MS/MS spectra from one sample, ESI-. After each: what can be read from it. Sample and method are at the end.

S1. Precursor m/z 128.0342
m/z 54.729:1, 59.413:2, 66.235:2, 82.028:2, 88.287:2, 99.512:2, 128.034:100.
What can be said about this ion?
The ion is C5H6NO3-. A better scan would help confirm this. Retention 892 s. CE 30.

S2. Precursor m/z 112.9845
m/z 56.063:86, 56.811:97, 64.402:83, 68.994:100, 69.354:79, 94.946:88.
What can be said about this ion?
Likely Trifluoroacetic acid, O=C(O)C(F)(F)F (C2HF3O2, [M-H]-). Much of the strong signal is not assigned to this ion. Retention 900 s. CE 30.

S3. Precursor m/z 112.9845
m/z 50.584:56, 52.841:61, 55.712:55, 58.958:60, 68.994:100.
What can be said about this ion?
The ion is C2F3O2-. A better scan would help confirm this. Much of the strong signal is not assigned to this ion. Retention 894 s. CE 30.

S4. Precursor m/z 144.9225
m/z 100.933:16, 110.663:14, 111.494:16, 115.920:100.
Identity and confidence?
Likely inorganic or metal-containing ion. Confidence 0.80. Retention 897 s. CE 30.

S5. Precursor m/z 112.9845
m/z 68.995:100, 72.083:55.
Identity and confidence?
C2F3O2-; most likely C2HF3O2 as [M-H]-. No structure assigned. A better scan would help confirm this. Confidence 0.91. Retention 897 s. CE 30.
Chance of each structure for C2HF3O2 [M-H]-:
- Trifluoroacetic acid, O=C(O)C(F)(F)F 0.27
- 2,2-difluoro-2-hydroxyacetyl fluoride, O=C(F)C(O)(F)F 0.05
- other 0.68
Peak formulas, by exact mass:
- 68.995 CF3- (loss of CO2)

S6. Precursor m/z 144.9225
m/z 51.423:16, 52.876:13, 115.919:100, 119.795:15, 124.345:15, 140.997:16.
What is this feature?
Likely inorganic or metal-containing ion. A better scan would help confirm this. Confidence 0.78. Retention 890 s. CE 30.

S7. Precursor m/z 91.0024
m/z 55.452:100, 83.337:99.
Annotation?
Likely inorganic or metal-containing ion. A better scan would help confirm this. Confidence 0.78. Retention 893 s. CE 30.

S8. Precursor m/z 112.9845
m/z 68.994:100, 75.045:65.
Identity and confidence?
C2F3O2-; most likely C2HF3O2 as [M-H]-. No structure assigned. A better scan would help confirm this. Confidence 0.91. Retention 890 s. CE 30.
Chance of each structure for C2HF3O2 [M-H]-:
- Trifluoroacetic acid, O=C(O)C(F)(F)F 0.27
- 2,2-difluoro-2-hydroxyacetyl fluoride, O=C(F)C(O)(F)F 0.05
- other 0.68
Peak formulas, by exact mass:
- 68.994 CF3- (loss of CO2)

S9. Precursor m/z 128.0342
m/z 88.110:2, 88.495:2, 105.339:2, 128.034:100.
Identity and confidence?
Ion formula probably C5H6NO3-. A better scan would help confirm this. Retention 899 s. CE 30.

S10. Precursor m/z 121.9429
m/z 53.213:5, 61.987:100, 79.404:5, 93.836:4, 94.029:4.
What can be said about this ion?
Likely inorganic or metal-containing ion. A better scan would help confirm this. Confidence 0.78. Retention 896 s. CE 30.

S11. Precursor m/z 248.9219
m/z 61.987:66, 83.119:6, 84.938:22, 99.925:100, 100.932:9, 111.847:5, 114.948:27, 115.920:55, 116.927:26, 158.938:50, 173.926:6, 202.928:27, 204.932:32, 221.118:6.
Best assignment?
Likely inorganic or metal-containing ion. Confidence 0.80. Retention 895 s. CE 30.

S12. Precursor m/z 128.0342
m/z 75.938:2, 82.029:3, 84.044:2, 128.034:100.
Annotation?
Ion formula probably C5H6NO3-. Confidence 0.78. Retention 895 s. CE 30.
Peak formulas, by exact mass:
- 82.029 C4H4NO- (loss of CH2O2)
- 84.044 C4H6NO- (loss of CO2)
- 128.034 precursor

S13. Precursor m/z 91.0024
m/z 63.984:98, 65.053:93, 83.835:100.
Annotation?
Likely inorganic or metal-containing ion. A better scan would help confirm this. Confidence 0.78. Retention 890 s. CE 30.

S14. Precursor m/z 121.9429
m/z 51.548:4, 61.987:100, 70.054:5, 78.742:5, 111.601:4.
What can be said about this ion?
Likely inorganic or metal-containing ion. A better scan would help confirm this. Confidence 0.78. Retention 892 s. CE 30.

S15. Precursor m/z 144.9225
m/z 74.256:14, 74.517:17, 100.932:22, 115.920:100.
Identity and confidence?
Likely inorganic or metal-containing ion. Confidence 0.80. Retention 900 s. CE 30.

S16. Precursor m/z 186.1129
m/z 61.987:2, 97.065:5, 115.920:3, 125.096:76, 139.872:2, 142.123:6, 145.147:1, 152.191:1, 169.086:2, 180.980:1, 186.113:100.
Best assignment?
[M-H]- of C9H17NO3; best candidate, uncertain: 9-amino-9-oxononanoic acid, NC(=O)CCCCCCCC(=O)O. Likely class: Fatty Acyls. Confidence 0.50. Retention 899 s. CE 30.
Chance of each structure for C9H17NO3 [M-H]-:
- 9-amino-9-oxononanoic acid, NC(=O)CCCCCCCC(=O)O 0.50
- 8-amino-2-methyl-8-oxooctanoic acid, CC(CCCCCC(N)=O)C(=O)O 0.04
- other 0.46
Peak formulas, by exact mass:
- 97.065 C6H9O- (loss of C3H7NO2)
- 125.096 C8H13O- (loss of CH3NO2)
- 142.123 C8H16NO- (loss of CO2)
- 186.113 precursor

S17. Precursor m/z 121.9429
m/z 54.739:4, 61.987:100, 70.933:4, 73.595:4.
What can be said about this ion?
Likely inorganic or metal-containing ion. A better scan would help confirm this. Confidence 0.78. Retention 899 s. CE 30.

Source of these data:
Sample origin: Arabidopsis thaliana
Instrument: Thermo Q Exactive HF hybrid Orbitrap
Sample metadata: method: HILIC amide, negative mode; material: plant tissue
Study: Arabidopsis Nit1 knockout metabolomics
Accession: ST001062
